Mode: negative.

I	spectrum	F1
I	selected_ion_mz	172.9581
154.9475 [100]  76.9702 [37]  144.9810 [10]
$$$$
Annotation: Tentative composition C2H5O5S2-. Confidence 0.82. Eluted at 585 s. CE 77.

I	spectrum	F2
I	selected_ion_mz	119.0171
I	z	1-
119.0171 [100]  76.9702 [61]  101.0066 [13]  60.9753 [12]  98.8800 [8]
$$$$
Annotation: Tentative composition C4H7O2S-. Class: Sulfonyls. Confidence 0.51. Eluted at 586 s. CE 77.

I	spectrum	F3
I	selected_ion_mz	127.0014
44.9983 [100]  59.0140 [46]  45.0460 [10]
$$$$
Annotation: Likely salt cluster ion: C3H4O4Na-. Confidence 0.96. Eluted at 587 s. CE 77.

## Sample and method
Acquired on: Thermo Orbitrap Exploris 240
Run type: blank
Sample: material: Bacterial cells
Title: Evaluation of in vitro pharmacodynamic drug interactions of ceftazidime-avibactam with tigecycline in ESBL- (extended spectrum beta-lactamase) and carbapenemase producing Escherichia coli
